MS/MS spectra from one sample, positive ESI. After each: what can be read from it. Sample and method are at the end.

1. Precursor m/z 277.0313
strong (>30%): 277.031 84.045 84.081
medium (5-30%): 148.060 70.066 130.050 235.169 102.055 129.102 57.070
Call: Likely inorganic or metal-containing ion. A better scan would help confirm this. Retention time: 0.4 min.

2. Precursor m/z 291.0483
strong (>30%): 120.081 [C8H10N+] 175.002 [C5H4KN4O+] 166.086 [C9H12NO2+]
medium (5-30%): 70.066 [C4H8N+] 291.045 159.028 88.040 [C3H6NO2+] 116.071 [C5H10NO2+]
weak (<5%): 103.054 [C8H7+] 134.045
Call: [M+K]+ of C10H12N4O4; best candidate, uncertain: Deoxyinosine, O=c1[nH]cnc2c1ncn2C1CC(O)C(CO)O1. Another ion of the same compound would help confirm this. Retention time: 0.5 min.

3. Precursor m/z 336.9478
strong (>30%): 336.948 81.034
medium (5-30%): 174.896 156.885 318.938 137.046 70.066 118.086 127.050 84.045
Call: Neutral losses: C6H10O5 to 174.896, C6H12O6 to 156.885. Low-mass fragments fit 127.050 C5H7N2O2+, 118.086 C5H12NO2+, 84.045 C4H6NO+, 81.034 C5H5O+, 70.066 C4H8N+. Retention time: 0.5 min.

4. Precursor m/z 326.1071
strong (>30%): 290.086 [C11H16NO8+] 121.029 [C7H5O2+] 84.045 [C4H6NO+] 86.097 [C5H12N+] 76.040 [C2H6NO2+] 197.044 [C9H9O5+] 167.034 [C8H7O4+] 72.081 [C4H10N+] 84.081 [C5H10N+] 130.050 [C5H8NO3+]
Call: [M+H]+ of C11H19NO10; best candidate, uncertain: N-Glycolylneuraminic acid, O=C(CO)NC1C(O)CC(O)(C(=O)O)OC1C(O)C(O)CO. Likely class: Organooxygen compounds. Retention time: 0.5 min.
Structure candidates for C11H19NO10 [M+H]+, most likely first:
  N-Glycolylneuraminic acid, O=C(CO)NC1C(O)CC(O)(C(=O)O)OC1C(O)C(O)CO 0.57
  O=C(CO)NC1(O)C(O)CC(C(=O)O)OC1C(O)C(O)CO 0.07
  NC1C(O)CC(OC(=O)CO)(C(=O)O)OC1C(O)C(O)CO 0.05
  O=C(CO)NC(C(O)CC(=O)C(=O)O)C(O)C(O)C(O)CO 0.05
  O=C(CO)NC1C(O)CC(O)(C(=O)O)OC(C(O)CO)C1O 0.05
  other 0.21

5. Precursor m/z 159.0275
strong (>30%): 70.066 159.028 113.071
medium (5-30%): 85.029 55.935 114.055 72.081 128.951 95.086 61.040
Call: Likely inorganic or metal-containing ion. A better scan would help confirm this. Retention time: 0.5 min.

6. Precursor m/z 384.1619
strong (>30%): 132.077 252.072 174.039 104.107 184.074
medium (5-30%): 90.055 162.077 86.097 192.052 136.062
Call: Low-mass fragments fit 104.107 C5H14NO+, 90.055 C3H8NO2+, 86.097 C5H12N+. Often a marker: 104.107 (choline); isomers are possible. Retention time: 0.5 min.

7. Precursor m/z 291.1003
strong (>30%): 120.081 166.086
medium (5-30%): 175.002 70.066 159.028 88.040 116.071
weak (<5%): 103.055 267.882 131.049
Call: Low-mass fragments fit 120.081 C8H10N+, 116.071 C5H10NO2+, 88.040 C3H6NO2+, 70.066 C4H8N+. Often a marker: 120.081 (phenylalanine immonium), 70.066 (proline immonium); isomers are possible. Candidate ion formulas, none certain: C11H19N2O5S+ (74% of fragment height). Retention time: 0.5 min.

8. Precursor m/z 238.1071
strong (>30%): 192.102 [C11H14NO2+] 214.938 195.003 191.923
medium (5-30%): 238.108 [precursor] 120.081 [C8H10N+] 196.928 144.081 [C10H10N+] 126.022 174.092 [C11H12NO+]
Call: C12H16NO4+; most likely C12H15NO4 as [M+H]+. No structure assigned. Retention time: 0.5 min.

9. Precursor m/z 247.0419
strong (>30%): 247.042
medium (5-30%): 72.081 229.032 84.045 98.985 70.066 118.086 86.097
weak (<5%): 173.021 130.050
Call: Neutral losses: H2O to 229.032. Retention time: 0.5 min.

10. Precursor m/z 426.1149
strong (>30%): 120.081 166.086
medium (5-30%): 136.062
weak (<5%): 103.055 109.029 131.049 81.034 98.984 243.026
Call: Low-mass fragments fit 120.081 C8H10N+. Often a marker: 120.081 (phenylalanine immonium); isomers are possible. Candidate ion formulas, none certain: C15H25NO11P+ (100% of fragment height); C20H21NNaO8+ (100% of fragment height). Retention time: 0.5 min.

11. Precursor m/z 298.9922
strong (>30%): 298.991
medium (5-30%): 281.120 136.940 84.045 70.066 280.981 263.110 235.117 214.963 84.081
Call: Neutral losses: C6H10O5 to 136.940. Low-mass fragments fit 84.081 C5H10N+, 84.045 C4H6NO+, 70.066 C4H8N+. Often a marker: 84.081 (lysine or pipecolate immonium), 84.045 (glutamate or glutamine fragment), 70.066 (proline immonium); isomers are possible. Retention time: 0.5 min.

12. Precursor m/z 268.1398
strong (>30%): 137.046 [C5H5N4O+] 152.057 [C5H6N5O+]
medium (5-30%): 86.097 [C5H12N+] 132.102 [C6H14NO2+] 136.062 [C5H6N5+] 153.041 [C5H5N4O2+]
weak (<5%): 132.077 [C4H10N3O2+] 117.055 110.035 172.952
Call: C11H18N5O3+; most likely C11H17N5O3 as [M+H]+. No structure assigned. Likely class: Carboxylic acids and derivatives. A better scan would help confirm this. Retention time: 0.5 min.

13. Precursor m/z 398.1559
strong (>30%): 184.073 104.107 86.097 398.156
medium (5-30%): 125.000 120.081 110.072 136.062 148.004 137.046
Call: Low-mass fragments fit 120.081 C8H10N+, 104.107 C5H14NO+, 86.097 C5H12N+. Often a marker: 120.081 (phenylalanine immonium), 104.107 (choline); isomers are possible. Retention time: 0.6 min.

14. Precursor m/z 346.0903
strong (>30%): 136.062 [C5H6N5+] 104.107 [C5H14NO+]
medium (5-30%): 81.034 [C5H5O+] 184.073 113.000 [CH6O4P+] 86.097 [C5H12N+] 125.000 [C2H6O4P+]
weak (<5%): 60.081
Call: [M+H]+ of C11H16N5O6P; best candidate, uncertain: COP(=O)(O)OC1CC(n2cnc3c(N)ncnc32)OC1CO. Retention time: 0.6 min.
Structure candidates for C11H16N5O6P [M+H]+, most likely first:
  COP(=O)(O)OC1CC(n2cnc3c(N)ncnc32)OC1CO 0.68
  other 0.32

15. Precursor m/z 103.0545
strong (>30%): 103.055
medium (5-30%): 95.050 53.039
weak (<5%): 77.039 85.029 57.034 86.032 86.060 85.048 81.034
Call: The ion is C8H7+. A better scan would help confirm this. Retention time: 0.6 min.

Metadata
Source: Golden Syrian hamster
Acquired on: Q Exactive Plus
Treatment: antibiotics
Health: infected with Leishmania donovani
Material: spleen
Method: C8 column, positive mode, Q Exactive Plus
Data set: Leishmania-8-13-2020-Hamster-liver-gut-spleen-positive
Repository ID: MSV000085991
